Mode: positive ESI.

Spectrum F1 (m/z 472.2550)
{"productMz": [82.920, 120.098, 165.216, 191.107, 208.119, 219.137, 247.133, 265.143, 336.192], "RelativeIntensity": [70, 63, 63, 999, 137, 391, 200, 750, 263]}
Tentative composition C23H38NO9+. A better scan would help confirm this. Confidence 0.72. It comes off at 5.6 min.
Peak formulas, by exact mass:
- 191.107 C12H15O2+
- 208.119 C8H18NO5+
- 219.137 C14H19O2+
- 247.133 C15H19O3+
- 265.143 C15H21O4+
- 336.192 C19H28O5+•

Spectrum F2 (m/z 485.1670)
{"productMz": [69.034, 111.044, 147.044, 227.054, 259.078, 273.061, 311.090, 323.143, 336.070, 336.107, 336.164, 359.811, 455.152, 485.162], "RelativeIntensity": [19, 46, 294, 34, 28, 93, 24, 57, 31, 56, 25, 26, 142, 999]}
By mass alone: 111.044 C6H7O2+, 69.034 C4H5O+. No confident formula. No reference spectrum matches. It comes off at 3.5 min.

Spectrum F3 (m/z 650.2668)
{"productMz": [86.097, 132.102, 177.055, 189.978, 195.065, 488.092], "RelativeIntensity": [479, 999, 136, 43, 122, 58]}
Ion C28H44NO16+, likely [M+H]+ of C28H43NO16; structure open. A better scan would help confirm this. Confidence 0.84. It comes off at 1.9 min.
Peak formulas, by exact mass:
- 86.097 C5H12N+
- 132.102 C6H14NO2+
- 177.055 C10H9O3+
- 195.065 C10H11O4+

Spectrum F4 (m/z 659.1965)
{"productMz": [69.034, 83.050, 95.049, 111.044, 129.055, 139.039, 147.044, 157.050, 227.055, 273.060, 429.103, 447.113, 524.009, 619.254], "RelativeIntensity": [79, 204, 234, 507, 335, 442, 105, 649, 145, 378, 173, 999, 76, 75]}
Formula candidates: C32H35O15+ (score 0.81, explains 85%). The first would be C32H34O15 as [M+H]+. Assuming C32H35O15+: assigned ions: 447.113 C18H23O13+, 429.103 C18H21O12+, 273.060 C11H13O8+, 227.055 C10H11O6+, 157.050 C7H9O4+, 147.044 C9H7O2+, 139.039 C7H7O3+, 129.055 C6H9O3+, 111.044 C6H7O2+, 95.049 C6H7O+, 83.050 C5H7O+, 69.034 C4H5O+. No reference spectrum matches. It comes off at 4.0 min.

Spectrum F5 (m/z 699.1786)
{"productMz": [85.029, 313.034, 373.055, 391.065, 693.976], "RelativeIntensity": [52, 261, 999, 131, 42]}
Formula candidates: C30H35O19+ (score 0.70, explains 70%). The first would be C30H34O19 as [M+H]+. Assuming C30H35O19+: peaks explained: 391.065 C18H15O10+, 373.055 C18H13O9+, 313.034 C16H9O7+, 85.029 C4H5O2+. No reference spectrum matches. It comes off at 4.0 min.

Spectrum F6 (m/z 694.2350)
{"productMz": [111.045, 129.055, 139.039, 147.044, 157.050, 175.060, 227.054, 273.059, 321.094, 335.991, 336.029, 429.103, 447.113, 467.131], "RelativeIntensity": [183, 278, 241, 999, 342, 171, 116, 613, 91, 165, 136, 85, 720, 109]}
Ion C32H40NO16+, likely [M+NH4]+ of C32H36O16; structure open. Confidence 0.89. It comes off at 3.8 min.
Peak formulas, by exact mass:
- 111.045 C6H7O2+
- 129.055 C6H9O3+
- 139.039 C7H7O3+
- 147.044 C9H7O2+
- 157.050 C7H9O4+
- 175.060 C7H11O5+
- 227.054 C10H11O6+
- 429.103 C18H21O12+
- 447.113 C18H23O13+

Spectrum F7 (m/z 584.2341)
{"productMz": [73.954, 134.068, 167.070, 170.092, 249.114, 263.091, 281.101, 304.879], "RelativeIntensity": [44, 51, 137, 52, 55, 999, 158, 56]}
Ion C27H38NO13+, likely [M+NH4]+ of C27H34O13; structure open. Confidence 0.74. It comes off at 4.5 min.
Structure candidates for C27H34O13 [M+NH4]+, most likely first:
- 0.14 COc1cc(C(=O)C2COC(c3cc(OC)c(O)c(OC)c3)C2COC2OCC(O)C(O)C2O)cc(OC)c1O
- 0.86 not listed
Peak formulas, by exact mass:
- 167.070 C9H11O3+
- 263.091 C14H15O5+
- 281.101 C14H17O6+

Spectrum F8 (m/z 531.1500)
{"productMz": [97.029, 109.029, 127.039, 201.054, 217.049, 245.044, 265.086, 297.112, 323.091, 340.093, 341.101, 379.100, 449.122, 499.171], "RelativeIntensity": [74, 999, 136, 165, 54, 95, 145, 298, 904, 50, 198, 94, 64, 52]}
Ion C26H27O12+, likely [M+H]+ of C26H26O12; structure open. Confidence 0.89. It comes off at 4.4 min.
Peak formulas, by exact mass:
- 97.029 C5H5O2+
- 109.029 C6H5O2+
- 127.039 C6H7O3+
- 201.054 C12H9O3+
- 217.049 C12H9O4+
- 245.044 C13H9O5+
- 265.086 C17H13O3+
- 297.112 C18H17O4+
- 323.091 C19H15O5+
- 341.101 C19H17O6+
- 449.122 C25H21O8+ (loss of CH6O4)

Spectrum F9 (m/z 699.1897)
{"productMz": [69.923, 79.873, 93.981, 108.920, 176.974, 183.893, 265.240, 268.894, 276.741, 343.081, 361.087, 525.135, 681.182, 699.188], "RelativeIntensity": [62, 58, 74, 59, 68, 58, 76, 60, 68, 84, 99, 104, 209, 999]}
Tentative composition C32H36NaO16+. It comes off at 3.6 min.

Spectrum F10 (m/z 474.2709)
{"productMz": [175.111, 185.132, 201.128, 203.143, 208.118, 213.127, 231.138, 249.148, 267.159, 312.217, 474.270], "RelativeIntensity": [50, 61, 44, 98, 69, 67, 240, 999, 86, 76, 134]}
Ion C23H40NO9+, likely [M+NH4]+ of C23H36O9; structure open. Confidence 0.88. It comes off at 5.3 min.
Peak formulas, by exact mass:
- 185.132 C14H17+
- 201.128 C14H17O+
- 203.143 C14H19O+
- 208.118 C8H18NO5+
- 213.127 C15H17O+
- 231.138 C15H19O2+
- 249.148 C15H21O3+
- 267.159 C15H23O4+
- 312.217 C17H30NO4+
- 474.270 precursor

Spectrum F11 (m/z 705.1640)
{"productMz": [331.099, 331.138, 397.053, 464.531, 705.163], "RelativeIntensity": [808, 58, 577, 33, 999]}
Tentative composition C30H34NaO18+. Likely class: Flavonoids. Confidence 0.87. It comes off at 4.3 min.
Structure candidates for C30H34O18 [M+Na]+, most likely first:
- 0.42 COc1ccc(-c2oc3cc(OCC(=O)O)cc(O)c3c(=O)c2OC2OC(COC3OC(C)C(O)C(O)C3O)C(O)C(O)C2O)cc1O
- 0.58 not listed
Peak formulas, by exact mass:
- 331.099 C12H20NaO9+
- 397.053 C18H14NaO9+
- 705.163 precursor

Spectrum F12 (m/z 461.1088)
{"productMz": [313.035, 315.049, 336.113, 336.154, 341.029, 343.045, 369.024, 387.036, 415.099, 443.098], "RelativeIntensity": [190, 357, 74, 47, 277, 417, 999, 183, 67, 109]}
The ion is C22H21O11+. Confidence 0.93. It comes off at 5.2 min.
Peak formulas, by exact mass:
- 313.035 C16H9O7+
- 315.049 C16H11O7+
- 341.029 C17H9O8+
- 343.045 C17H11O8+
- 387.036 C18H11O10+ (loss of C4H10O)
- 443.098 C22H19O10+ (loss of H2O)

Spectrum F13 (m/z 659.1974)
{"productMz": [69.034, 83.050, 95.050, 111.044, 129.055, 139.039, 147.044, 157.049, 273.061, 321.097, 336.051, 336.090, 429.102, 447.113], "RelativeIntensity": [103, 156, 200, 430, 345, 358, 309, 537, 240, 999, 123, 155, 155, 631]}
By mass alone: 111.044 C6H7O2+, 95.050 C6H7O+, 83.050 C5H7O+, 69.034 C4H5O+. Formula candidates: C24H39N2O17S+ (score 0.25, explains 90%). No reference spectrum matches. It comes off at 3.6 min.

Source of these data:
Source: Rumex scutatus
Mass spectrometer: Orbitrap Fusion
Setting: botanical garden, adult live plants
Material: stem
Title: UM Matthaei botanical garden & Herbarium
